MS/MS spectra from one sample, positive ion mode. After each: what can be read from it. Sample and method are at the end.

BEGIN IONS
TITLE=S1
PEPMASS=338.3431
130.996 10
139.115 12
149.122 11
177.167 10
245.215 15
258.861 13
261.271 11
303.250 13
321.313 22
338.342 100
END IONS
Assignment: Best ion formula, uncertain: C22H44NO+. RT 11.3 min.

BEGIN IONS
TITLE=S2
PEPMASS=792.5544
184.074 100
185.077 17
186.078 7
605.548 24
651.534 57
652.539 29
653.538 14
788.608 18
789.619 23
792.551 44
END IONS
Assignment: Ion formula C45H79NO8P+; adduct and structure open. RT 10.8 min.

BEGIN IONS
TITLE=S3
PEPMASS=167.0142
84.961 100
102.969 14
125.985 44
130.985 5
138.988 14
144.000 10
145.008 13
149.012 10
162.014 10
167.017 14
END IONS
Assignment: Probably not a sample metabolite as such: manganese adduct ion, MnC6H10NO+. RT 8.2 min.

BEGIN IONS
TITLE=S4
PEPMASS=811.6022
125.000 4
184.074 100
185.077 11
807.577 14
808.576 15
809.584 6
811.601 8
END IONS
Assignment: Probably PC 38:4, C46H84NO8P, as [M+H]+. The selected precursor is its M+1 isotope peak. RT 10.9 min.

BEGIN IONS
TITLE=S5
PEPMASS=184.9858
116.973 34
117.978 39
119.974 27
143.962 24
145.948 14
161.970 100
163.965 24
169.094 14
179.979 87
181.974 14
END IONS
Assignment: Likely inorganic or metal-containing ion. RT 12.4 min.

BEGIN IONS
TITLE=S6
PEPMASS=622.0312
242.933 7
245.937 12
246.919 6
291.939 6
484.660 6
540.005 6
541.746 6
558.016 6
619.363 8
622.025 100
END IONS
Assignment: Neutral losses: CH2O2 + H2O to 558.016. RT 9.7 min.

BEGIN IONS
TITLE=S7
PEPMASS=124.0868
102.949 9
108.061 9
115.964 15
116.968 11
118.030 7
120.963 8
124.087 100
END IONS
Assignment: Ion formula C6H10N3+; adduct and structure open. A better scan would help confirm this. RT 10.3 min.

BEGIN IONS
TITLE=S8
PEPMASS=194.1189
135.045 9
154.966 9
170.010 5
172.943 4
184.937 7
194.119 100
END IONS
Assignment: Best ion formula, uncertain: C11H16NO2+. A better scan would help confirm this. RT 9.9 min.

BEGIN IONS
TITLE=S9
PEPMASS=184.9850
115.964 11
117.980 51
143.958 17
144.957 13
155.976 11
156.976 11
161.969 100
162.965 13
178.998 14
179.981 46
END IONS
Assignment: Likely inorganic or metal-containing ion. A better scan would help confirm this. RT 10.1 min.

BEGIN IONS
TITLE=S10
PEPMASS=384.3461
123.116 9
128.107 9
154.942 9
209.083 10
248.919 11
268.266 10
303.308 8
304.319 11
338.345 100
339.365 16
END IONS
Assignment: Assigned ions: 338.345 C22H44NO+, 128.107 C7H14NO+, 123.116 C9H15+. Best ion formula, uncertain: C23H46NO3+. RT 10.2 min.

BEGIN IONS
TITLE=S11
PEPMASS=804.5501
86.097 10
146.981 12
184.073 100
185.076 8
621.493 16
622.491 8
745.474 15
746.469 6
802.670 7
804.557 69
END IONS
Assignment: Probably PC 38:7, C46H78NO8P, as [M+H]+. RT 11.5 min.

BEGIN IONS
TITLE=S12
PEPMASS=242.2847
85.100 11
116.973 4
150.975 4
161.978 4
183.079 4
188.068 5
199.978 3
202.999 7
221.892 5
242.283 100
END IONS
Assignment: Ion formula C16H36N+; adduct and structure open. RT 9.7 min.

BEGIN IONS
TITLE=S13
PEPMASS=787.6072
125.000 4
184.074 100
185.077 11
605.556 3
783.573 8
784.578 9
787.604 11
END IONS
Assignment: Ion formula C44H85NO8P+; adduct and structure open. Likely class: Glycerophospholipids. The selected precursor is its M+1 isotope peak. RT 11.4 min.

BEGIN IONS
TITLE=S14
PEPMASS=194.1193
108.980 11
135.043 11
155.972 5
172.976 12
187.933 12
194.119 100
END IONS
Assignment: Best ion formula, uncertain: C11H16NO2+. A better scan would help confirm this. RT 10.5 min.

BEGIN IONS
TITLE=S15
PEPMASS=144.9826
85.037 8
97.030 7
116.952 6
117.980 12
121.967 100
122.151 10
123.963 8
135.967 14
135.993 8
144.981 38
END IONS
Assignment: Likely inorganic or metal-containing ion. RT 12.5 min.

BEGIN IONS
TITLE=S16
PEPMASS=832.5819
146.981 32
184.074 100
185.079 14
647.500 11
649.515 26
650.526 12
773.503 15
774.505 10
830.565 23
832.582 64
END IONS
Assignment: Best ion formula, uncertain: C46H84NNaO8P+. Likely class: Glycerophospholipids. RT 11.8 min.

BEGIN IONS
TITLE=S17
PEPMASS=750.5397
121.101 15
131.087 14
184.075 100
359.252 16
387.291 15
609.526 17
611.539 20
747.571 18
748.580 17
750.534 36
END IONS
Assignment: Best ion formula, uncertain: C43H77NO7P+. RT 10.9 min.

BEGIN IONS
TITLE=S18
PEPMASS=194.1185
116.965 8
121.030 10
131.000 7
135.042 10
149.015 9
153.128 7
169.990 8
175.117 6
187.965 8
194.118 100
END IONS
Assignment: Best ion formula, uncertain: C11H16NO2+. A better scan would help confirm this. RT 8.2 min.

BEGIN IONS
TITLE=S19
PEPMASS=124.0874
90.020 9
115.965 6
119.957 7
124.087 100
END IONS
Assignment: Best ion formula, uncertain: C6H10N3+. RT 9.7 min.

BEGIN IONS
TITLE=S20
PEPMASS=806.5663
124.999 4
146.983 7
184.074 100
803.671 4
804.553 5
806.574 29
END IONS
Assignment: Likely formula C46H80NO8P ([M+H]+, ion C46H81NO8P+). Likely class: Glycerophospholipids. RT 10.6 min.

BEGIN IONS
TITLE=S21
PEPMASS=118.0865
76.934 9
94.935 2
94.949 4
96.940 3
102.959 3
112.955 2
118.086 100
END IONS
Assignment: Best ion formula, uncertain: C5H12NO2+. A better scan would help confirm this. RT 12.3 min.

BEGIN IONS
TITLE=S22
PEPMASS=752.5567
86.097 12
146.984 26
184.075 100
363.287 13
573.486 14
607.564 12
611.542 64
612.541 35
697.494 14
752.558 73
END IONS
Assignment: Best ion formula, uncertain: C43H79NO7P+. Likely class: Glycerophospholipids. RT 11.8 min.

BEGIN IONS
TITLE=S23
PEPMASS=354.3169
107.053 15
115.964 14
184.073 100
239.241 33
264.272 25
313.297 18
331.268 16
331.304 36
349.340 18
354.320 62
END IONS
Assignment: Not annotated. RT 10.6 min.

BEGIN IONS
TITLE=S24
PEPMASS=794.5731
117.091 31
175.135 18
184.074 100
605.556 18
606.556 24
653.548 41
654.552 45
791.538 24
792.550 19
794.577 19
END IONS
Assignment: Fragments: 184.074 C5H15NO4P+, 117.091 C6H13O2+. Best ion formula, uncertain: C45H81NO8P+. Likely class: Glycerophospholipids. RT 12.0 min.

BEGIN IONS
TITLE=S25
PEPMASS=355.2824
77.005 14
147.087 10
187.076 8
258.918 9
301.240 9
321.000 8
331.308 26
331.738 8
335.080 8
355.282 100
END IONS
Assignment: Best ion formula, uncertain: C21H39O4+. A better scan would help confirm this. RT 8.5 min.

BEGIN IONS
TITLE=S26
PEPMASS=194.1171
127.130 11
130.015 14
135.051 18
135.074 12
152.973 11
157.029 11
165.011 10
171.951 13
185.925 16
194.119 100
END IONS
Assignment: Best ion formula, uncertain: C11H16NO2+. A better scan would help confirm this. Much of the strong signal is not assigned to this ion. RT 9.4 min.

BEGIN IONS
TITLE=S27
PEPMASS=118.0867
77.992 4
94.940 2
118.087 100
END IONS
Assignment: Best ion formula, uncertain: C5H12NO2+. A better scan would help confirm this. RT 11.2 min.

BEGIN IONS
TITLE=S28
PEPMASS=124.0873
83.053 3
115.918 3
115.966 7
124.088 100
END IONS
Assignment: Best ion formula, uncertain: C6H10N3+. RT 12.0 min.

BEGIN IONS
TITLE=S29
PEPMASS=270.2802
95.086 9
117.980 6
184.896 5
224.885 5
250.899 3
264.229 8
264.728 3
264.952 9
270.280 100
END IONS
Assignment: Ion formula C17H36NO+; adduct and structure open. A better scan would help confirm this. RT 10.0 min.

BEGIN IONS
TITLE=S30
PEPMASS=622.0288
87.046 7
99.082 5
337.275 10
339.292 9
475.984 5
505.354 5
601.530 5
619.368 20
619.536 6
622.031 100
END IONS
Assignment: No annotation. RT 12.0 min.

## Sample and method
Instrument: maXis
Run type: blank
Data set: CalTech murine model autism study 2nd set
